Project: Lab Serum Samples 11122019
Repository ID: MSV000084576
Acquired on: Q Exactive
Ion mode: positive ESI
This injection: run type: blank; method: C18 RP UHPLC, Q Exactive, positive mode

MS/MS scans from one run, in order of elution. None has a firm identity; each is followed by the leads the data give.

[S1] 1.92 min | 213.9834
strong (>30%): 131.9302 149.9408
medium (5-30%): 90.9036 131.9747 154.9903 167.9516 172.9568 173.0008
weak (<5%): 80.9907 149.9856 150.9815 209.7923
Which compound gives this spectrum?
Likely inorganic or metal-containing ion.

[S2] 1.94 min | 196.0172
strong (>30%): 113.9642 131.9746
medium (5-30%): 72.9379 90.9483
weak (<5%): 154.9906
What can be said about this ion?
Likely inorganic or metal-containing ion.

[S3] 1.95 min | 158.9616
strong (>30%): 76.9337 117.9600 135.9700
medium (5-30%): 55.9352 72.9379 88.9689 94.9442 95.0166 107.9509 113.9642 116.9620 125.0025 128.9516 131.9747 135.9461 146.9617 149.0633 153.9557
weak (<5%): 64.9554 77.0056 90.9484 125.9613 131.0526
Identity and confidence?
Likely inorganic or metal-containing ion.

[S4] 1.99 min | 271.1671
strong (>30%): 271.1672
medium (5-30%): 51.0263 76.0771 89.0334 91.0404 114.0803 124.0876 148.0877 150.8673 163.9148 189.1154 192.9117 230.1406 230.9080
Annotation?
Tentative composition C14H19N6+. Another ion of the same compound would help confirm this.

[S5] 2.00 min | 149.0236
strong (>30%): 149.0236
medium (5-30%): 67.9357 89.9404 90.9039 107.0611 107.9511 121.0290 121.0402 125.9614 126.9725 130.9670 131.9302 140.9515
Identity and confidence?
Losses from the precursor: CO to 121.0290. Ion formula C8H5O3+; adduct and structure open.

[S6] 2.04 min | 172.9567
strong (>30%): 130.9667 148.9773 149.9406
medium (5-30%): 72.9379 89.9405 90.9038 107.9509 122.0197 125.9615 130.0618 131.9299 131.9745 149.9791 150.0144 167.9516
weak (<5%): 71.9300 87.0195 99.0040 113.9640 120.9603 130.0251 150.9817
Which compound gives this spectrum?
Likely inorganic or metal-containing ion.

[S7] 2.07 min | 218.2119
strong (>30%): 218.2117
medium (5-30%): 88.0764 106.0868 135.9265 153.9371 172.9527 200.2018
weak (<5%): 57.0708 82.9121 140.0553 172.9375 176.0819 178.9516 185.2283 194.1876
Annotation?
Losses from the precursor: H2O to 200.2018. Fragment formulas: 200.2018 C12H26NO+, 106.0868 C4H12NO2+, 88.0764 C4H10NO+. Ion formula C12H28NO2+; adduct and structure open.

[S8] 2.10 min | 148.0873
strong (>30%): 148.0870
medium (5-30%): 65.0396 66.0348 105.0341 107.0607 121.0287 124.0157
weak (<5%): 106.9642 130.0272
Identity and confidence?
Fragment formulas: 107.0607 C6H7N2+, 66.0348 C4H4N+, 65.0396 C5H5+. Tentative composition C8H10N3+.
